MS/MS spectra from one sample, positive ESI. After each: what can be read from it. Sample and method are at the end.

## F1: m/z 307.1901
• {111.044, 999} "C6H7O2+"
• {83.049, 584} "C5H7O+"
• {289.180, 572} "C18H25O3+ (loss of H2O)"
• {81.070, 326} "C6H9+"
• {261.185, 296} "C17H25O2+ (loss of CH2O2)"
• {93.070, 251} "C7H9+"
• {307.194, 223} "C18H27O4+ (precursor)"
• {107.049, 216} "C7H7O+"
• {105.070, 214} "C8H9+"
• {95.086, 214} "C7H11+"
• {177.127, 200} "C12H17O+"
• {119.086, 198} "C9H11+"
• {107.086, 191} "C8H11+"
• {233.154, 189} "C15H21O2+ (loss of C3H6O2)"
• {290.183, 186}
• {163.112, 181} "C11H15O+"
• {135.080, 177} "C9H11O+"
• {79.054, 174} "C6H7+"
-> A weak lead: FA 18:5;O2, C18H26O4, [M+H]+. (p = 0.50). RT 279 s.

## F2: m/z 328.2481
• {98.984, 999}
• {93.070, 383} "C7H9+"
• {109.101, 351} "C8H13+"
• {79.054, 299} "C6H7+"
• {95.086, 288} "C7H11+"
• {81.070, 280} "C6H9+"
• {107.086, 267} "C8H11+"
• {121.101, 215} "C9H13+"
• {173.120, 208} "C12H15N+•"
• {91.054, 208} "C7H7+"
• {119.086, 206} "C9H11+"
• {133.101, 205} "C10H13+"
• {187.075, 181}
• {275.201, 176} "C18H27O2+ (loss of 2 H2O + NH3)"
• {105.070, 173} "C8H9+"
• {137.096, 165} "C9H13O+"
• {99.081, 154} "C6H11O+"
• {277.216, 152}
-> Composition C18H34NO4+; not identified further. (p = 1.00). RT 279 s.

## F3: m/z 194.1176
• {194.118, 999} "C11H16NO2+ (precursor)"
• {135.044, 572} "C8H7O2+ (loss of C3H9N)"
• {178.050, 427}
• {150.055, 311} "C8H8NO2+ (loss of C3H8)"
• {113.964, 106}
• {131.974, 58}
• {136.048, 52}
• {166.050, 37}
• {107.049, 35} "C7H7O+ (loss of C4H9NO)"
• {95.049, 30} "C6H7O+ (loss of C5H9NO)"
• {140.071, 30} "C7H10NO2+ (loss of C4H6)"
• {122.060, 24} "C7H8NO+ (loss of C4H8O)"
• {110.060, 24} "C6H8NO+ (loss of C5H8O)"
• {123.044, 17}
• {139.063, 16}
• {109.959, 13}
• {137.047, 12}
-> Ion C11H16NO2+, likely [M+H]+ of C11H15NO2; structure open. (p = 0.74). RT 280 s.

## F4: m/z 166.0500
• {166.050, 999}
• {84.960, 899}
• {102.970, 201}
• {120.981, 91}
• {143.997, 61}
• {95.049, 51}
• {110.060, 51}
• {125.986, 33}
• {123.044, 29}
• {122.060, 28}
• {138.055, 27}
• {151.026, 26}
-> Probably not a sample metabolite as such: calcium adduct ion, CaC2H12N3O3+. (p = 0.59). RT 281 s.

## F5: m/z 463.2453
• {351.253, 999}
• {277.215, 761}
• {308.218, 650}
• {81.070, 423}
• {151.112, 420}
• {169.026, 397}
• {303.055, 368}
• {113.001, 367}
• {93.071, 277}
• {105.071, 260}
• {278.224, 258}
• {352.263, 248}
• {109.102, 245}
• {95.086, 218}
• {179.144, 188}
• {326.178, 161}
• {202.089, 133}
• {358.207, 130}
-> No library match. No confident formula. Fragments with one fitting formula: 109.102 C8H13+, 105.071 C8H9+, 95.086 C7H11+, 93.071 C7H9+, 81.070 C6H9+. RT 281 s.

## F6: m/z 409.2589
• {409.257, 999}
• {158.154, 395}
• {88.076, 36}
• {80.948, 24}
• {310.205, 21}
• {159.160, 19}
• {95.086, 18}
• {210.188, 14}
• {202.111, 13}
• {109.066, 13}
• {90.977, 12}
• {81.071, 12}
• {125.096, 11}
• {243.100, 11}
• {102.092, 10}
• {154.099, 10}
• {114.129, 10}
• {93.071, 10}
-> Ion formula probably C23H37O6+. A better scan would help confirm this. RT 284 s.

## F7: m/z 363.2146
• {363.214, 999} "C19H32NaO5+ (precursor)"
• {235.130, 47} "C12H20NaO3+"
• {137.059, 30} "C8H9O2+"
• {90.978, 16}
• {249.150, 13}
• {345.210, 13}
• {236.136, 10}
• {265.144, 6} "C15H21O4+ (loss of C4H11NaO)"
• {149.025, 6}
-> Ion C19H32NaO5+, likely [M+Na]+ of C19H32O5; structure open. (p = 0.75). RT 285 s.

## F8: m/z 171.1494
• {171.149, 999} "C9H19N2O+ (precursor)"
• {89.071, 786} "C3H9N2O+ (loss of C6H10)"
• {150.014, 376}
• {122.019, 230}
• {88.953, 169}
• {83.086, 140} "C6H11+ (loss of C3H8N2O)"
• {148.977, 124}
• {130.966, 65}
• {132.004, 61}
• {109.102, 42} "C8H13+ (loss of CH6N2O)"
• {106.964, 41}
• {124.975, 19}
• {99.004, 19}
• {149.941, 18}
• {107.951, 16}
• {90.075, 16}
-> Ion C9H19N2O+, likely [M+H]+ of C9H18N2O; structure open. A better scan would help confirm this. (p = 0.78). RT 286 s.

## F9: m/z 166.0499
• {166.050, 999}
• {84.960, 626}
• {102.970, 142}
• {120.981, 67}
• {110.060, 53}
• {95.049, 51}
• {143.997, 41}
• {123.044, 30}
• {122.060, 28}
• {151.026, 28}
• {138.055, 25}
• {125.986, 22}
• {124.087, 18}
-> Probably not a sample metabolite as such: calcium adduct ion, CaC2H12N3O3+. (p = 0.59). RT 288 s.

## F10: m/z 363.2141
• {363.214, 999} "C17H27N6O3+ (precursor)"
• {265.146, 39} "C16H17N4+ (loss of CH10N2O3)"
• {149.024, 36} "C8H5O3+"
• {235.134, 30}
• {345.208, 10}
• {81.071, 9} "C6H9+"
• {202.111, 9} "C12H14N2O+•"
• {90.977, 9}
• {155.034, 8}
• {158.966, 8}
• {123.118, 7} "C9H15+"
• {324.146, 7}
• {249.149, 7}
• {93.070, 7} "C7H9+"
• {121.102, 6}
• {137.098, 6}
• {179.107, 5} "C11H15O2+"
-> [M+H]+ of C17H26N6O3; best candidate, uncertain: OCC1(Nc2nc(N3CC3)nc(N3CC3)n2)COC2(CCCCC2)OC1. (p = 0.56). RT 292 s.
Structure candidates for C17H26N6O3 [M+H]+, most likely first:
  OCC1(Nc2nc(N3CC3)nc(N3CC3)n2)COC2(CCCCC2)OC1 0.56
  none of these 0.44

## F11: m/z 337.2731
• {337.273, 999} "C21H37O3+ (precursor)"
• {81.070, 627} "C6H9+"
• {95.086, 530} "C7H11+"
• {109.101, 244} "C8H13+"
• {83.086, 228} "C6H11+"
• {93.070, 202} "C7H9+"
• {227.053, 163}
• {97.101, 158} "C7H13+"
• {79.054, 144} "C6H7+"
• {107.086, 134} "C8H11+"
• {121.101, 127} "C9H13+"
• {133.101, 125} "C10H13+"
• {119.086, 113} "C9H11+"
• {123.117, 104} "C9H15+"
• {91.054, 91} "C7H7+"
• {105.070, 89} "C8H9+"
• {135.119, 77}
• {147.117, 75} "C11H15+"
-> A weak lead: MG 18:2, C21H38O4, [M+H-H2O]+. (p = 0.58). RT 293 s.

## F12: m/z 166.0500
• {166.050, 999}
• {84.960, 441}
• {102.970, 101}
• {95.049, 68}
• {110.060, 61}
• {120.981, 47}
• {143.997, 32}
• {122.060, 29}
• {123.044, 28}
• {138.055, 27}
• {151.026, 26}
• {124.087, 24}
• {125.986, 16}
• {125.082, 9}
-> Probably not a sample metabolite as such: calcium adduct ion, CaC2H12N3O3+. (p = 0.59). RT 294 s.

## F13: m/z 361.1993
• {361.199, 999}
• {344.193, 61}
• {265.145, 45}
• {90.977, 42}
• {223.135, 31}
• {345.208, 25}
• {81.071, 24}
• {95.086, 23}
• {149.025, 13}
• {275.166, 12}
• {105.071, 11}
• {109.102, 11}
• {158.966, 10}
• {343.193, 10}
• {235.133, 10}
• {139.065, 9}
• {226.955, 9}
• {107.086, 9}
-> Ion formula probably C19H30NaO5+. A better scan would help confirm this. RT 296 s.

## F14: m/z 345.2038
• {345.204, 999} "C19H30NaO4+ (precursor)"
• {95.086, 30} "C7H11+"
• {81.071, 29} "C6H9+"
• {109.102, 24} "C8H13+"
• {235.133, 23} "C14H19O3+"
• {95.050, 15} "C6H7O+"
• {145.102, 13}
• {93.071, 11} "C7H9+"
• {80.948, 11}
• {313.110, 11}
• {123.118, 10}
• {163.114, 10}
• {146.107, 9}
• {111.082, 9}
• {121.066, 9}
• {147.119, 9}
• {135.118, 9} "C10H15+"
• {107.086, 9} "C8H11+"
-> Ion formula probably C19H30NaO4+. (p = 0.57). RT 296 s.

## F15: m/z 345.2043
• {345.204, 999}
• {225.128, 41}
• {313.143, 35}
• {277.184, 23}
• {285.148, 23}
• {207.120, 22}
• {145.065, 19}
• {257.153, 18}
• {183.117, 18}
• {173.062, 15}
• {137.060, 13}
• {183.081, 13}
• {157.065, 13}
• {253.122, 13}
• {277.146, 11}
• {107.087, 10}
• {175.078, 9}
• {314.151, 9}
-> Ion formula probably C19H30NaO4+. Another ion of the same compound would help confirm this. RT 302 s.

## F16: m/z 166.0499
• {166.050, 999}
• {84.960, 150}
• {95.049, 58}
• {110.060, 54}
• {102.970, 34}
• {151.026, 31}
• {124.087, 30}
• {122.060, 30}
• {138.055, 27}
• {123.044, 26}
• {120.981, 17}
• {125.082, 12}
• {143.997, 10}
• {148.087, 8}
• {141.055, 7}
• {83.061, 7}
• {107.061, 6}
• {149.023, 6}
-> Probably not a sample metabolite as such: calcium adduct ion, CaC2H12N3O3+. (p = 0.59). RT 305 s.

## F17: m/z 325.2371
• {275.200, 999} "C18H27O2+ (loss of CH6O2)"
• {223.133, 756} "C13H19O3+"
• {95.049, 741} "C6H7O+"
• {133.101, 723} "C10H13+"
• {293.210, 697} "C18H29O3+ (loss of CH4O)"
• {107.085, 537} "C8H11+"
• {163.112, 522} "C11H15O+"
• {149.096, 494} "C10H13O+"
• {109.101, 490} "C8H13+"
• {151.112, 392} "C10H15O+"
• {125.096, 375} "C8H13O+"
• {81.070, 327} "C6H9+"
• {97.101, 317} "C7H13+"
• {83.086, 302} "C6H11+"
• {93.070, 282} "C7H9+"
• {145.101, 272} "C11H13+"
• {105.070, 253} "C8H9+"
• {276.203, 234}
-> A weak lead: FA 18:3;O2 methyl ester, C19H32O4, [M+H]+. (p = 0.51). RT 307 s.

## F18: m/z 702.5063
• {573.488, 999} "C37H65O4+"
• {574.491, 468}
• {95.086, 254} "C7H11+"
• {81.070, 195} "C6H9+"
• {93.070, 163} "C7H9+"
• {379.246, 158}
• {109.101, 128} "C8H13+"
• {121.101, 124} "C9H13+"
• {347.220, 122}
• {169.026, 116} "C4H10O5P+"
• {83.086, 103} "C6H11+"
• {107.086, 98} "C8H11+"
• {79.054, 89} "C6H7+"
• {575.493, 83}
• {85.101, 83} "C6H13+"
• {135.117, 78} "C10H15+"
• {119.086, 63} "C9H11+"
• {91.054, 59} "C7H7+"
-> Ion formula probably C38H73NO8P+. (p = 0.68). RT 310 s.
Structure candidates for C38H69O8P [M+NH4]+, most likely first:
  CCC=CCC=CCC=CCCCCCCCC(=O)OC(COC(=O)CCCCCCCCCCCCCCC)COP(=O)(O)OC 0.13
  none of these 0.87

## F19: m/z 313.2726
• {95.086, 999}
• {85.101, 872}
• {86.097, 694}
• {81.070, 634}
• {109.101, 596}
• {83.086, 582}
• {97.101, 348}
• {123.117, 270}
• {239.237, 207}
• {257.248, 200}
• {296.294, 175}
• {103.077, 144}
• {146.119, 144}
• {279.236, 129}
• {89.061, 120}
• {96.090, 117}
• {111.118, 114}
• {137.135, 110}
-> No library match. No confident formula. Fragments with one fitting formula: 123.117 C9H15+, 109.101 C8H13+, 97.101 C7H13+, 95.086 C7H11+, 89.061 C4H9O2+, 86.097 C5H12N+, 85.101 C6H13+, 83.086 C6H11+, 81.070 C6H9+. Commonly read as 86.097 (leucine or isoleucine immonium), though other structures fit. RT 311 s.

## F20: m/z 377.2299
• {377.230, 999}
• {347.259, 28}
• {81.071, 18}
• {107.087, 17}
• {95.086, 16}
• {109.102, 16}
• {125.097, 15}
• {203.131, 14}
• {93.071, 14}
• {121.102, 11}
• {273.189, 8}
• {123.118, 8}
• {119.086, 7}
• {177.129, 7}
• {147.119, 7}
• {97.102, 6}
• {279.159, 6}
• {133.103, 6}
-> Ion formula probably C20H34NaO5+. RT 313 s.

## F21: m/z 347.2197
• {347.220, 999} "C19H32NaO4+ (precursor)"
• {249.150, 14} "C15H21O3+ (loss of C4H11NaO)"
• {265.145, 12}
• {235.133, 9} "C14H19O3+"
-> Ion formula probably C19H32NaO4+. A better scan would help confirm this. (p = 0.79). RT 313 s.

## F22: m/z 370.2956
• {273.185, 999}
• {277.216, 962} "C18H29O2+ (loss of C3H11NO2)"
• {305.211, 888}
• {245.190, 500}
• {121.101, 500} "C9H13+"
• {323.221, 482}
• {81.070, 457} "C6H9+"
• {107.086, 440} "C8H11+"
• {135.117, 425} "C10H15+"
• {227.180, 402}
• {93.070, 361} "C7H9+"
• {95.086, 356} "C7H11+"
• {133.101, 342} "C10H13+"
• {119.086, 324} "C9H11+"
• {159.117, 310} "C12H15+"
• {109.101, 305} "C8H13+"
• {145.101, 238} "C11H13+"
• {255.174, 233}
-> Composition C21H40NO4+; not identified further. (p = 0.95). RT 313 s.

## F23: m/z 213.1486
• {135.117, 999} "C10H15+ (loss of C2H6O3)"
• {93.070, 349} "C7H9+"
• {107.086, 334} "C8H11+"
• {79.054, 280} "C6H7+"
• {81.070, 235} "C6H9+"
• {145.101, 221} "C11H13+ (loss of CH8O3)"
• {181.122, 204} "C11H17O2+ (loss of CH4O)"
• {121.101, 176} "C9H13+ (loss of C3H8O3)"
• {97.065, 153} "C6H9O+"
• {163.112, 136} "C11H15O+ (loss of CH6O2)"
• {136.120, 132}
• {88.076, 130}
• {83.049, 106} "C5H7O+"
• {91.054, 105} "C7H7+"
• {133.102, 87} "C10H13+ (loss of C2H8O3)"
• {95.086, 86} "C7H11+"
• {119.087, 69}
• {117.071, 66}
-> Ion C12H21O3+, likely [M+H]+ of C12H20O3; structure open. (p = 0.82). RT 314 s.

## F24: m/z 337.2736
• {337.273, 999} "C21H37O3+ (precursor)"
• {81.070, 599} "C6H9+"
• {95.086, 587} "C7H11+"
• {109.101, 269} "C8H13+"
• {83.086, 232} "C6H11+"
• {93.070, 169} "C7H9+"
• {97.101, 140} "C7H13+"
• {79.054, 121} "C6H7+"
• {121.101, 119} "C9H13+"
• {123.117, 116} "C9H15+"
• {107.086, 113} "C8H11+"
• {133.101, 93} "C10H13+"
• {119.086, 92} "C9H11+"
• {91.054, 84} "C7H7+"
• {147.117, 79} "C11H15+"
• {105.070, 69} "C8H9+"
• {135.117, 67} "C10H15+"
• {161.133, 58} "C12H17+"
-> A weak lead: MG 18:2, C21H38O4, [M+H-H2O]+. (p = 0.58). RT 315 s.

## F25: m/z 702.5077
• {573.488, 999} "C37H65O4+"
• {574.492, 514}
• {95.086, 276} "C7H11+"
• {81.070, 225} "C6H9+"
• {93.070, 156} "C7H9+"
• {109.101, 140} "C8H13+"
• {121.101, 121} "C9H13+"
• {169.026, 118} "C4H10O5P+"
• {79.054, 110} "C6H7+"
• {83.086, 108} "C6H11+"
• {575.496, 102}
• {85.101, 98} "C6H13+"
• {107.086, 95} "C8H11+"
• {135.117, 83} "C10H15+"
• {97.101, 78} "C7H13+"
• {184.073, 68} "C5H15NO4P+"
• {119.086, 61} "C9H11+"
• {91.054, 57} "C7H7+"
-> Ion formula probably C38H73NO8P+. (p = 0.68). RT 316 s.
Structure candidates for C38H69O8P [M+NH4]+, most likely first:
  CCC=CCC=CCC=CCCCCCCCC(=O)OC(COC(=O)CCCCCCCCCCCCCCC)COP(=O)(O)OC 0.13
  none of these 0.87

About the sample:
Organism: Zea mays with Bacillus subtilis
Acquired on: Q-Exactive
Preparation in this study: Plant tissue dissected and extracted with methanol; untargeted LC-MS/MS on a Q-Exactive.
Material: corn plant tissue
Extract: methanol
Treatment: Bacillus subtilis inoculation
Data set: Corn-Bacillus Interaction V
Keywords: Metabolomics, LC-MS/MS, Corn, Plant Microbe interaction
